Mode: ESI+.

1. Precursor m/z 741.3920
70.0649:13[C4H8N+] 155.0814:20[C7H11N2O2+] 183.1492:16[C10H19N2O+] 217.1336:13[C13H17N2O+] 230.1135:46 252.1344:12[C12H18N3O3+] 337.2236:38 365.2186:22 484.2925:23 741.3936:100[C36H53N8O9+ (precursor)]
Likely formula C36H52N8O9 ([M+H]+, ion C36H53N8O9+). Eluted at 287 s.
Possible structures for C36H52N8O9 [M+H]+ (probability): 47% CCC(C)C(NC(=O)C1CCCN1C(=O)CNC(=O)C1CCCN1C(=O)C(N)Cc1ccccc1)C(=O)N1CCCC1C(=O)NC(CC(N)=O)C(=O)O; 53% other

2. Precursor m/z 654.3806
70.0647:20[C4H8N+] 86.0959:11[C5H12N+] 183.1485:45[C10H19N2O+] 195.0763:6[C9H11N2O3+] 212.1022:43[C9H14N3O3+] 229.1540:9[C11H21N2O3+] 309.1547:9 325.1859:13 330.2013:19 654.3795:100[C30H52N7O9+ (precursor)]
Tentatively CCC(C)C(NC(=O)C(N)CC(N)=O)C(=O)N1CCCC1C(=O)N1CCCC1C(=O)NC(CC(C)C)C(=O)NC(C(=O)O)C(C)O or a related isomer (C30H51N7O9, [M+H]+). Eluted at 259 s.

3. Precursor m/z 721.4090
72.0805:8[C4H10N+] 86.0598:12[C4H8NO+] 89.1071:9[C4H13N2+] 113.0706:5[C5H9N2O+] 131.0812:12[C5H11N2O2+] 247.1763:15[C10H23N4O3+] 257.1856:7[C13H25N2O3+] 334.2084:15 465.2300:14 721.4086:100[C30H57N8O12+ (precursor)]
Ion formula probably C30H57N8O12+. Eluted at 273 s.

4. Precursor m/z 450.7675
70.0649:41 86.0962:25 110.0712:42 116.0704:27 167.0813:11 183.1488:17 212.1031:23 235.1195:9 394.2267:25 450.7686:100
Fragments with one fitting formula: 116.0704 C5H10NO2+, 86.0962 C5H12N+, 70.0649 C4H8N+. Commonly read as 86.0962 (leucine or isoleucine immonium), 70.0649 (proline immonium), though other structures fit. Eluted at 286 s.

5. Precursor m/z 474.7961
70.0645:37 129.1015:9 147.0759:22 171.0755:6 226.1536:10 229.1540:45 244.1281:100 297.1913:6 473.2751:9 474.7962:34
Fragments with one fitting formula: 70.0645 C4H8N+. Commonly read as 70.0645 (proline immonium), though other structures fit. Eluted at 259 s.

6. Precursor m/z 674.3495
70.0648:33[C4H8N+] 120.0805:28[C8H10N+] 198.1237:7[C9H16N3O2+] 217.1337:29[C13H17N2O+] 226.1184:22[C10H16N3O3+] 245.1284:14[C14H17N2O2+] 323.1716:6 430.2300:11 527.2832:15 674.3506:100[C32H48N7O9+ (precursor)]
[M+H]+ of C32H47N7O9; probably CC(C)C(NC(=O)C(CO)NC(=O)C(CCC(N)=O)NC(=O)C1CCCN1C(=O)C1CCCN1C(=O)C(N)Cc1ccccc1)C(=O)O or a near isomer. Class: Polypeptides. Eluted at 276 s.
Possible structures for C32H47N7O9 [M+H]+ (probability): 76% CC(C)C(NC(=O)C(CO)NC(=O)C(CCC(N)=O)NC(=O)C1CCCN1C(=O)C1CCCN1C(=O)C(N)Cc1ccccc1)C(=O)O; 24% other

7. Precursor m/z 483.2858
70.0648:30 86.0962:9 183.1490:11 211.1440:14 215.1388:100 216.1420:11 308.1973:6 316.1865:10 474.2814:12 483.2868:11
Fragments with one fitting formula: 86.0962 C5H12N+, 70.0648 C4H8N+. Commonly read as 70.0648 (proline immonium), though other structures fit. Eluted at 306 s.

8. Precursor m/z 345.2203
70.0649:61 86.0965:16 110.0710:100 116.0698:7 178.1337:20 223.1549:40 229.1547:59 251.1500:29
Fragments with one fitting formula: 116.0698 C5H10NO2+, 86.0965 C5H12N+, 70.0649 C4H8N+. Commonly read as 86.0965 (leucine or isoleucine immonium), 70.0649 (proline immonium), though other structures fit. Ranked ion formulas (unconfirmed): C17H33N2O3S+, score 0.27. Eluted at 303 s.

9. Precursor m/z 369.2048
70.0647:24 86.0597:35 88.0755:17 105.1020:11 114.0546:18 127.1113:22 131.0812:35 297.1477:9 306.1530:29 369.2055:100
Fragments with one fitting formula: 105.1020 C4H13N2O+, 88.0755 C4H10NO+, 86.0597 C4H8NO+, 70.0647 C4H8N+. Commonly read as 70.0647 (proline immonium), though other structures fit. Eluted at 267 s.

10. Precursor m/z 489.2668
70.0648:34[C4H8N+] 86.0963:6[C5H12N+] 120.0804:18[C8H10N+] 136.0753:13[C8H10NO+] 183.1488:6[C10H19N2O+] 233.1279:10[C13H17N2O2+] 245.1281:100[C14H17N2O2+] 279.1341:5[C14H19N2O4+] 374.2057:4 489.2696:26[C25H37N4O6+ (precursor)]
Tentatively CC(C)CC(N)C(=O)N1CCCC1C(=O)NC(Cc1ccc(O)cc1)C(=O)N1CCCC1C(=O)O or a related isomer (C25H36N4O6, [M+H]+). Eluted at 263 s.
Possible structures for C25H36N4O6 [M+H]+ (probability): 20% CC(C)CC(N)C(=O)N1CCCC1C(=O)NC(Cc1ccc(O)cc1)C(=O)N1CCCC1C(=O)O; 3% CCC(C)C(N)C(=O)N1CCCC1C(=O)NC(Cc1ccc(O)cc1)C(=O)N1CCCC1C(=O)O (in silico); 77% other

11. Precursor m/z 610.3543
70.0646:24[C4H8N+] 86.0961:9[C5H12N+] 183.1485:38[C10H19N2O+] 195.0760:7[C9H11N2O3+] 212.1022:40[C9H14N3O3+] 229.1541:8[C11H21N2O3+] 286.1755:28 308.1605:7 325.1868:9 610.3538:100[C28H48N7O8+ (precursor)]
Tentatively CCC(C)C(N)C(=O)N1CCCC1C(=O)NC(CC(N)=O)C(=O)N1CCCC1C(=O)NC(C(=O)NCC(=O)O)C(C)CC or a related isomer (C28H47N7O8, [M+H]+). Eluted at 261 s.

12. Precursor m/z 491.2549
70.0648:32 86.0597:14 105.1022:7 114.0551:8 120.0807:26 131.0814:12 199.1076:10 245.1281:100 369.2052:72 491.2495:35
Ion formula probably C28H33N4O4+. What was isolated is the M+2 isotope of that ion. Eluted at 269 s.

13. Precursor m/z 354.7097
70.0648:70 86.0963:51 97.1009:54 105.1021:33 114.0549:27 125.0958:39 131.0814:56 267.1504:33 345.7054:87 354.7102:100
Fragments with one fitting formula: 114.0549 C5H8NO2+, 105.1021 C4H13N2O+, 97.1009 C7H13+, 86.0963 C5H12N+, 70.0648 C4H8N+. Commonly read as 86.0963 (leucine or isoleucine immonium), 70.0648 (proline immonium), though other structures fit. Eluted at 284 s.

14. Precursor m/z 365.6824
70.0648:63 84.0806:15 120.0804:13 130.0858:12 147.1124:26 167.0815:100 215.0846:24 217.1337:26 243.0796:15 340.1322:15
Fragments with one fitting formula: 84.0806 C5H10N+, 70.0648 C4H8N+. Commonly read as 84.0806 (lysine or pipecolate immonium), 70.0648 (proline immonium), though other structures fit. Eluted at 298 s.

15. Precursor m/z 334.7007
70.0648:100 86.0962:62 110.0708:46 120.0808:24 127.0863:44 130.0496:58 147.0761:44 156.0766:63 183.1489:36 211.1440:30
Fragments with one fitting formula: 120.0808 C8H10N+, 86.0962 C5H12N+, 70.0648 C4H8N+. Commonly read as 120.0808 (phenylalanine immonium), 86.0962 (leucine or isoleucine immonium), 70.0648 (proline immonium), though other structures fit. Eluted at 256 s.

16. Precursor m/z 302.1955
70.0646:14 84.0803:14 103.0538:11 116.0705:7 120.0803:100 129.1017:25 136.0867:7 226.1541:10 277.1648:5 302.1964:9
Fragments with one fitting formula: 116.0705 C5H10NO2+, 84.0803 C5H10N+, 70.0646 C4H8N+. Eluted at 283 s.

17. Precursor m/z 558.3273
70.0648:34[C4H8N+] 72.0809:4[C4H10N+] 98.0599:5[C5H8NO+] 126.0545:7[C6H8NO2+] 147.0762:8[C5H11N2O3+] 171.1491:5[C9H19N2O+] 263.1388:57[C14H19N2O3+] 360.1914:100[C19H26N3O4+] 555.3123:6 558.3265:13[C29H44N5O6+ (precursor)]
[M+H]+ of C29H43N5O6; probably CC(C)C(N)C(=O)NC(C(=O)N1CCCC1C(=O)N1CCCC1C(=O)NC(Cc1ccccc1)C(=O)O)C(C)C or a near isomer. Class: Polypeptides. Eluted at 301 s.
Possible structures for C29H43N5O6 [M+H]+ (probability): 75% CC(C)C(N)C(=O)NC(C(=O)N1CCCC1C(=O)N1CCCC1C(=O)NC(Cc1ccccc1)C(=O)O)C(C)C; 25% other

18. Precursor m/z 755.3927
70.0646:18[C4H8N+] 86.0962:18[C5H12N+] 184.1079:15[C8H14N3O2+] 201.1233:12[C9H17N2O3+] 212.1028:54[C9H14N3O3+] 229.1544:100[C11H21N2O3+] 244.1292:52 440.2503:37 753.4501:22 755.3923:79[C33H55N8O12+ (precursor)]
Likely formula C33H54N8O12 ([M+H]+, ion C33H55N8O12+). A better scan would help confirm this. Eluted at 286 s.

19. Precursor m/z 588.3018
70.0650:50[C4H8N+] 120.0809:11[C8H10N+] 166.0861:11[C9H12NO2+] 169.1337:68[C9H17N2O+] 181.0974:13[C9H13N2O2+] 197.1287:31[C10H17N2O2+] 209.0923:10[C10H13N2O3+] 263.1401:38 326.1716:17 588.3040:100[C29H42N5O8+ (precursor)]
Tentatively CC(C)C(NC(=O)C1CCCN1)C(=O)NC(CCC(=O)O)C(=O)N1CCCC1C(=O)NC(Cc1ccccc1)C(=O)O or a related isomer (C29H41N5O8, [M+H]+). Eluted at 278 s.
Possible structures for C29H41N5O8 [M+H]+ (probability): 51% CC(C)C(NC(=O)C1CCCN1)C(=O)NC(CCC(=O)O)C(=O)N1CCCC1C(=O)NC(Cc1ccccc1)C(=O)O; 49% other

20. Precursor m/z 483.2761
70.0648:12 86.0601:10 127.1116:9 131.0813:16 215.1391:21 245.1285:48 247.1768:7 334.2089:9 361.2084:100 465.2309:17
Fragments with one fitting formula: 86.0601 C4H8NO+, 70.0648 C4H8N+. Eluted at 276 s.

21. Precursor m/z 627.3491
70.0649:33[C4H8N+] 120.0803:7[C8H10N+] 155.0811:45[C7H11N2O2+] 183.1494:9[C10H19N2O+] 217.1332:33[C13H17N2O+] 229.1544:100[C11H21N2O3+] 245.1282:15[C14H17N2O2+] 286.1761:41[C13H24N3O4+] 383.2288:34 627.3493:100[C32H47N6O7+ (precursor)]
[M+H]+ of C32H46N6O7; probably Isoleucine, L-prolyl-phenylalanyl-prolylglycyl-prolyl-, CCC(C)C(NC(=O)C1CCCN1C(=O)CNC(=O)C1CCCN1C(=O)C(Cc1ccccc1)NC(=O)C1CCCN1)C(=O)O or a near isomer. Class: Polypeptides. Eluted at 322 s.
Possible structures for C32H46N6O7 [M+H]+ (probability): 71% Isoleucine, L-prolyl-phenylalanyl-prolylglycyl-prolyl-, CCC(C)C(NC(=O)C1CCCN1C(=O)CNC(=O)C1CCCN1C(=O)C(Cc1ccccc1)NC(=O)C1CCCN1)C(=O)O; 3% CC(C)CC(NC(=O)C1CCCN1C(=O)CNC(=O)C1CCCN1C(=O)C(Cc1ccccc1)NC(=O)C1CCCN1)C(=O)O (in silico); 26% other

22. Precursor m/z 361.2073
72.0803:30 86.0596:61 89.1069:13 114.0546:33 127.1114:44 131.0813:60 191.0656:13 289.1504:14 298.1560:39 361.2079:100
Fragments with one fitting formula: 89.1069 C4H13N2+, 86.0596 C4H8NO+, 72.0803 C4H10N+. Eluted at 271 s.

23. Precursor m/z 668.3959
70.0647:18[C4H8N+] 86.0961:13[C5H12N+] 126.0546:8[C6H8NO2+] 183.1488:24[C10H19N2O+] 211.1437:23[C11H19N2O2+] 248.1235:19 308.1966:15[C16H26N3O3+] 458.2614:10 555.3132:20 668.3967:100[C31H54N7O9+ (precursor)]
Tentatively CCC(C)C(N)C(=O)N1CCCC1C(=O)N1CCCC1C(=O)NC(CC(C)C)C(=O)NC(C(=O)NC(CCC(N)=O)C(=O)O)C(C)O or a related isomer (C31H53N7O9, [M+H]+). Class: Polypeptides. Eluted at 256 s.
Possible structures for C31H53N7O9 [M+H]+ (probability): 24% CCC(C)C(N)C(=O)N1CCCC1C(=O)N1CCCC1C(=O)NC(CC(C)C)C(=O)NC(C(=O)NC(CCC(N)=O)C(=O)O)C(C)O; 76% other

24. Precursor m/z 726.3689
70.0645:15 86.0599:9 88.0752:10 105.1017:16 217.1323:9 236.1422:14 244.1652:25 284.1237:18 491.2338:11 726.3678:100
Fragments with one fitting formula: 105.1017 C4H13N2O+, 88.0752 C4H10NO+, 86.0599 C4H8NO+, 70.0645 C4H8N+. Commonly read as 70.0645 (proline immonium), though other structures fit. Eluted at 261 s.

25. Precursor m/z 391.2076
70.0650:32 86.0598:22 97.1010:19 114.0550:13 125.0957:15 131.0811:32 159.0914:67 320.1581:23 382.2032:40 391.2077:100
Fragments with one fitting formula: 114.0550 C5H8NO2+, 97.1010 C7H13+, 86.0598 C4H8NO+, 70.0650 C4H8N+. Commonly read as 70.0650 (proline immonium), though other structures fit. Eluted at 313 s.

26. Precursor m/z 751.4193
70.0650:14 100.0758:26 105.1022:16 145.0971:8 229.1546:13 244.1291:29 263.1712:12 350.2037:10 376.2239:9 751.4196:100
Fragments with one fitting formula: 105.1022 C4H13N2O+, 70.0650 C4H8N+. Commonly read as 70.0650 (proline immonium), though other structures fit. Eluted at 276 s.

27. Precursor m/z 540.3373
70.0647:41[C4H8N+] 86.0962:24[C5H12N+] 98.0597:13[C5H8NO+] 126.0548:13[C6H8NO2+] 183.1488:45[C10H19N2O+] 195.1129:7[C10H15N2O2+] 211.1439:42[C11H19N2O2+] 330.2023:21 427.2547:25 540.3382:100[C26H46N5O7+ (precursor)]
Tentatively CCC(C)C(N)C(=O)N1CCCC1C(=O)N1CCCC1C(=O)NC(CC(C)C)C(=O)NC(C(=O)O)C(C)O or a related isomer (C26H45N5O7, [M+H]+). Class: Polypeptides. Eluted at 255 s.
Possible structures for C26H45N5O7 [M+H]+ (probability): 28% CCC(C)C(N)C(=O)N1CCCC1C(=O)N1CCCC1C(=O)NC(CC(C)C)C(=O)NC(C(=O)O)C(C)O; 3% CCC(C)C(N)C(=O)N1CCCC1C(=O)N1CCCC1C(=O)NC(C(=O)NC(C(=O)O)C(C)O)C(C)CC (in silico); 3% CC(C)CC(N)C(=O)N1CCCC1C(=O)N1CCCC1C(=O)NC(CC(C)C)C(=O)NC(C(=O)O)C(C)O (in silico); 66% other

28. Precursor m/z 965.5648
183.1486:11[C10H19N2O+] 211.1434:17[C11H19N2O2+] 215.1387:9[C10H19N2O3+] 308.1963:15 409.2434:9 537.3027:7 638.3507:10 751.4335:10 852.4811:10 965.5649:100[C45H77N10O13+ (precursor)]
Tentatively CCC(C)C(N)C(=O)N1CCCC1C(=O)N1CCCC1C(=O)NC(CC(C)C)C(=O)NC(C(=O)NC(CCC(N)=O)C(=O)NC(C(=O)N1CCCC1C(=O)NC(C(=O)O)C(C)C)C(C)O)C(C)O or a related isomer (C45H76N10O13, [M+H]+). Class: Polypeptides. Eluted at 319 s.
Possible structures for C45H76N10O13 [M+H]+ (probability): 51% CCC(C)C(N)C(=O)N1CCCC1C(=O)N1CCCC1C(=O)NC(CC(C)C)C(=O)NC(C(=O)NC(CCC(N)=O)C(=O)NC(C(=O)N1CCCC1C(=O)NC(C(=O)O)C(C)C)C(C)O)C(C)O; 49% other

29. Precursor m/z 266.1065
70.0650:2 134.0459:28[C5H4N5+] 165.0224:9[C6H5N4S+] 182.0494:100[C6H8N5S+ (loss of C5H8O)] 266.1066:97[C11H16N5OS+ (precursor)]
Likely CSc1nc(NCC=C(C)CO)c2[nH]cnc2n1 (C11H15N5OS, [M+H]+). Class: Imidazopyrimidines. Eluted at 289 s.
Possible structures for C11H15N5OS [M+H]+ (probability): 72% CSc1nc(NCC=C(C)CO)c2[nH]cnc2n1; 28% other

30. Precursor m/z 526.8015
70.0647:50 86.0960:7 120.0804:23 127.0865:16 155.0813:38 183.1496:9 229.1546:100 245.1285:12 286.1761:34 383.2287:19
Fragments with one fitting formula: 86.0960 C5H12N+, 70.0647 C4H8N+. Commonly read as 70.0647 (proline immonium), though other structures fit. Eluted at 293 s.

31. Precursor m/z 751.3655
70.0648:37[C4H8N+] 169.1333:22[C9H17N2O+] 197.1284:30[C10H17N2O2+] 229.1548:35[C11H21N2O3+] 233.1284:28[C13H17N2O2+] 261.1232:43[C14H17N2O3+] 263.1386:47[C14H19N2O3+] 326.1708:31[C15H24N3O5+] 530.2967:20 751.3646:100[C38H51N6O10+ (precursor)]
Tentatively CC(C)C(NC(=O)C1CCCN1C(=O)C(N)Cc1ccc(O)cc1)C(=O)NC(CCC(=O)O)C(=O)N1CCCC1C(=O)NC(Cc1ccccc1)C(=O)O or a related isomer (C38H50N6O10, [M+H]+). Eluted at 319 s.
Possible structures for C38H50N6O10 [M+H]+ (probability): 51% CC(C)C(NC(=O)C1CCCN1C(=O)C(N)Cc1ccc(O)cc1)C(=O)NC(CCC(=O)O)C(=O)N1CCCC1C(=O)NC(Cc1ccccc1)C(=O)O; 4% CC(C)C(NC(=O)C(N)Cc1ccc(O)cc1)C(=O)N1CCCC1C(=O)NC(CCC(=O)O)C(=O)N1CCCC1C(=O)NC(Cc1ccccc1)C(=O)O; 45% other

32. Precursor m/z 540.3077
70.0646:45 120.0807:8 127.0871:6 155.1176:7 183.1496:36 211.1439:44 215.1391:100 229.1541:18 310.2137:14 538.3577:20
Fragments with one fitting formula: 120.0807 C8H10N+, 70.0646 C4H8N+. Commonly read as 70.0646 (proline immonium), though other structures fit. Eluted at 314 s.

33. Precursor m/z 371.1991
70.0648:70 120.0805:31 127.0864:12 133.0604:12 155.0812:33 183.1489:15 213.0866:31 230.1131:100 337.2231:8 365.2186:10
Fragments with one fitting formula: 70.0648 C4H8N+. Commonly read as 70.0648 (proline immonium), though other structures fit. Ranked ion formulas (unconfirmed): C18H31N2O4S+, score 0.10. Eluted at 291 s.

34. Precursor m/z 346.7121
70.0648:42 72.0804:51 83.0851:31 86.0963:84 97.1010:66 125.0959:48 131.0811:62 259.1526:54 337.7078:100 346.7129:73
Fragments with one fitting formula: 97.1010 C7H13+, 86.0963 C5H12N+, 83.0851 C6H11+, 72.0804 C4H10N+, 70.0648 C4H8N+. Commonly read as 86.0963 (leucine or isoleucine immonium), 70.0648 (proline immonium), though other structures fit. Eluted at 288 s.

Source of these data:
Sample origin: Burkholderia multivorans
MS platform: impact II
Sample metadata: time: 48 h; medium: LB; extract: solid-phase extraction; strain: CF1
Project: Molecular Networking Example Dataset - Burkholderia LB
Keywords: Burkholderia, ornibactin
